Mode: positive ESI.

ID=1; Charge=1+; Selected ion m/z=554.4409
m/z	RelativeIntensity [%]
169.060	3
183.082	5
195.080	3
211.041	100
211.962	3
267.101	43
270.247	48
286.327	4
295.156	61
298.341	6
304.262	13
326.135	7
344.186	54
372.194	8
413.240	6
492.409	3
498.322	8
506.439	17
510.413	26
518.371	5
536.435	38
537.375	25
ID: Tentative composition C32H60NO6+. Eluted at 24.0 min.

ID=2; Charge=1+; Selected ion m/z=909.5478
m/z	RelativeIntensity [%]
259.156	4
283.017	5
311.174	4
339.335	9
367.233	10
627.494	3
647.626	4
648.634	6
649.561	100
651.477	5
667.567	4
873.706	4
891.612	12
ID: Tentative composition C49H82O13P+. Another ion of the same compound would help confirm this. Eluted at 24.4 min.

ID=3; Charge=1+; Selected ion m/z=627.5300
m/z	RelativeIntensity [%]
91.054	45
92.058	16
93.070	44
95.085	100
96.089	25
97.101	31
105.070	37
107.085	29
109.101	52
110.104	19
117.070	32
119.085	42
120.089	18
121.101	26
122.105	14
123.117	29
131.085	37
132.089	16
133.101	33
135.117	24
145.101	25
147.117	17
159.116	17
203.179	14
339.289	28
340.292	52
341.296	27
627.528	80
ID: By mass alone: 159.116 C12H15+, 147.117 C11H15+, 145.101 C11H13+, 135.117 C10H15+, 133.101 C10H13+, 131.085 C10H11+, 123.117 C9H15+, 121.101 C9H13+, 119.085 C9H11+, 117.070 C9H9+, 109.101 C8H13+, 107.085 C8H11+, 105.070 C8H9+, 97.101 C7H13+, 95.085 C7H11+, 93.070 C7H9+, 91.054 C7H7+. Possible markers: 91.054 (benzyl or tropylium). Eluted at 24.5 min.

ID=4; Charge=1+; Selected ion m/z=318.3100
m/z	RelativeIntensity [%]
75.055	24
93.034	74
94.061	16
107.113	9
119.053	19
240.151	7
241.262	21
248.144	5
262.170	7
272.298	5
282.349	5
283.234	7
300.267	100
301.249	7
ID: By mass alone: 93.034 C6H5O+, 75.055 C2H7N2O+. Eluted at 24.9 min.

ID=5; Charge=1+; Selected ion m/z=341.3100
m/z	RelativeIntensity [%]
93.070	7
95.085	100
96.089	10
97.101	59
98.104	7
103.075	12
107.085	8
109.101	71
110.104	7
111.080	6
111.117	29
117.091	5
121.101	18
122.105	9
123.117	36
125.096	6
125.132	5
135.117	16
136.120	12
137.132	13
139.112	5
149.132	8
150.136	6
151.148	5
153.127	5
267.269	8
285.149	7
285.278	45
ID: By mass alone: 139.112 C9H15O+, 137.132 C10H17+, 135.117 C10H15+, 125.096 C8H13O+, 123.117 C9H15+, 121.101 C9H13+, 117.091 C6H13O2+, 111.117 C8H15+, 111.080 C7H11O+, 109.101 C8H13+, 107.085 C8H11+, 103.075 C5H11O2+, 97.101 C7H13+, 95.085 C7H11+, 93.070 C7H9+. Eluted at 25.4 min.

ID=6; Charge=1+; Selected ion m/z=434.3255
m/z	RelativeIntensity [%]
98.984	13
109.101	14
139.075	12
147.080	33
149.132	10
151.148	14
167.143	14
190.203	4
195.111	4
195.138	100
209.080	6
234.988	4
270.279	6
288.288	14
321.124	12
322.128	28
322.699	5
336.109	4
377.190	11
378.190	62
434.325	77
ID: By mass alone: 167.143 C11H19O+, 151.148 C11H19+, 149.132 C11H17+, 109.101 C8H13+. Eluted at 25.5 min.

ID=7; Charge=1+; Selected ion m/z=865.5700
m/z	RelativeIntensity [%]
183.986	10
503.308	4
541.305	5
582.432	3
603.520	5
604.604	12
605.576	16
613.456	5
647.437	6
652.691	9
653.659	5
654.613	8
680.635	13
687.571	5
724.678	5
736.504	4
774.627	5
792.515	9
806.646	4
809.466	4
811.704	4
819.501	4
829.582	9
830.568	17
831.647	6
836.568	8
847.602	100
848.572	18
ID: Tentative composition C45H84O13P+. What was isolated is the M+2 isotope of that ion. Eluted at 26.2 min.

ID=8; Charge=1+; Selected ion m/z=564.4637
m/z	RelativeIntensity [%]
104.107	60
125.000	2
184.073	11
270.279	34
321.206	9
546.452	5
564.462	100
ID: By mass alone: 104.107 C5H14NO+. Possible markers: 104.107 (choline). Ranked ion formulas (unconfirmed): C31H66NO5S+, score 0.12. Eluted at 26.7 min.

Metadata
Species: Homo sapiens
Mass spectrometer: LTQ Orbitrap Velos
Preparation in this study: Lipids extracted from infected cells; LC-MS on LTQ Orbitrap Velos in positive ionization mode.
Run details: time: 60 h post-infection; dose: MOI 5; method: lipidomics, positive ionization, LTQ Orbitrap Velos; material: cells; strain: 2B4; treatment: icSARS-CoV infection
Dataset: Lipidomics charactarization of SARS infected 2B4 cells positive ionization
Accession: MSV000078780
